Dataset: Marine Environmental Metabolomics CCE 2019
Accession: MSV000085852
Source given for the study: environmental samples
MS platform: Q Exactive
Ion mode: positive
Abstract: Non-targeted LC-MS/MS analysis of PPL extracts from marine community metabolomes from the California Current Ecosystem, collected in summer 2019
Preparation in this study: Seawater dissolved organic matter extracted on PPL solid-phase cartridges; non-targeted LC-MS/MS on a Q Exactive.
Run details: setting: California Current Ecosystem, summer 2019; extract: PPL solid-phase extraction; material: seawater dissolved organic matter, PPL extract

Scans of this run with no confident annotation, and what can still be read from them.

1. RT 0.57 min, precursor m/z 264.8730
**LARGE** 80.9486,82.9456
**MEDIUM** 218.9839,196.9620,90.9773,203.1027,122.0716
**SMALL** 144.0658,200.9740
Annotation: Reads as inorganic or metal-containing ion.

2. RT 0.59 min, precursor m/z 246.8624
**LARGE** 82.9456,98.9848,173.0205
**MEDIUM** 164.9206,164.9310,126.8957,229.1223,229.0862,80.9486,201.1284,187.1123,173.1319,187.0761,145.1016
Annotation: Formula: undetermined. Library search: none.

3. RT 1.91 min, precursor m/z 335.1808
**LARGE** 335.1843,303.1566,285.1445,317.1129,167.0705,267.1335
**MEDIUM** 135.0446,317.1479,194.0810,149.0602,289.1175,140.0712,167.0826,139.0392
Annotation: Losses from the precursor: CH4O to 303.1566. Fragments with one fitting formula: 167.0826 C8H11N2O2+, 140.0712 C7H10NO2+. Formula: undetermined. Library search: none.

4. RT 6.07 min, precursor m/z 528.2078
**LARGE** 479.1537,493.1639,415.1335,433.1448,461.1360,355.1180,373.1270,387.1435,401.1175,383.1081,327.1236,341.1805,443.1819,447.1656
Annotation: The ion is C24H34NO12+.

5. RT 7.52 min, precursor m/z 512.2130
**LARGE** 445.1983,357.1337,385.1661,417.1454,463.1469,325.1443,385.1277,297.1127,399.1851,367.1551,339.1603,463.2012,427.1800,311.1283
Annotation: Ion formula probably C24H34NO11+.

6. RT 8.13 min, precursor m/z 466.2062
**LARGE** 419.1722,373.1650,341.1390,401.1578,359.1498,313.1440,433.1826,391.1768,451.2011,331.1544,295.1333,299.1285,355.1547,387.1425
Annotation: Probably not a sample metabolite as such: calcium adduct ion, CaC17H36N3O9+.

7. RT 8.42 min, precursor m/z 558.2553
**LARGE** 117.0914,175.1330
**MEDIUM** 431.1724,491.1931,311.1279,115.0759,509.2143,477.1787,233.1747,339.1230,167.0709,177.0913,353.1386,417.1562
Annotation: Fragments with one fitting formula: 117.0914 C6H13O2+, 115.0759 C6H11O2+. Formula: undetermined. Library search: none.

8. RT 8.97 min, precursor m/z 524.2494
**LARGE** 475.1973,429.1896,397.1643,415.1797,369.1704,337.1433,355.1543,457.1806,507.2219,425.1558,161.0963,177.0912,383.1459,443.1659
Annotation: Formula: undetermined. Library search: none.

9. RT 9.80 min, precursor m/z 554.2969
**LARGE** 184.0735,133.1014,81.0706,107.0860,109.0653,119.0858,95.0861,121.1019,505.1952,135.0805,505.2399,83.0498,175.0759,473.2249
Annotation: Fragments with one fitting formula: 133.1014 C10H13+, 121.1019 C9H13+, 119.0858 C9H11+, 109.0653 C7H9O+, 107.0860 C8H11+, 95.0861 C7H11+, 83.0498 C5H7O+, 81.0706 C6H9+. Formula: undetermined. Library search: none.

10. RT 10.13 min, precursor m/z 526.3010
**LARGE** 102.0555 [C4H8NO2+]
**MEDIUM** 107.0860 [C8H11+],123.0808 [C8H11O+],187.1118 [C13H15O+],109.0652 [C7H9O+],120.0659 [C4H10NO3+],121.1015 [C9H13+],109.1016 [C8H13+],95.0859 [C7H11+],133.1015 [C10H13+],177.0911 [C11H13O2+],119.0858 [C9H11+],81.0707 [C6H9+],399.2221
Annotation: Ion formula probably C27H44NO9+.

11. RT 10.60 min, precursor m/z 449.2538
**LARGE** 237.1118,293.1759 [C17H25O4+ (loss of C8H12O3)],209.1165
**MEDIUM** 111.0807 [C7H11O+],400.2205,107.0861 [C8H11+],133.1015 [C10H13+],121.1015 [C9H13+],139.0751 [C8H11O2+],95.0860 [C7H11+],159.1172 [C12H15+],119.0859 [C9H11+],171.1168 [C13H15+],145.1019 [C11H13+]
Annotation: The ion is C25H37O7+.

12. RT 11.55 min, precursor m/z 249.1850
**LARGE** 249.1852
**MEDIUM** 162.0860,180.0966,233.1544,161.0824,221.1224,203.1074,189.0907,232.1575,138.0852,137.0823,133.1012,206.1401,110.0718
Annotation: Ion formula probably C16H25O2+. This spectrum alone may not be enough to confirm it.

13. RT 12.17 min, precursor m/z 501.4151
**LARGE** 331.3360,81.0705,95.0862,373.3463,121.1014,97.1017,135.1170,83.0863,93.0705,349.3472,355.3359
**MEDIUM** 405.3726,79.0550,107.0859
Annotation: Fragments with one fitting formula: 135.1170 C10H15+, 121.1014 C9H13+, 107.0859 C8H11+, 97.1017 C7H13+, 95.0862 C7H11+, 93.0705 C7H9+, 83.0863 C6H11+, 81.0705 C6H9+, 79.0550 C6H7+. Formula: undetermined. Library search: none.
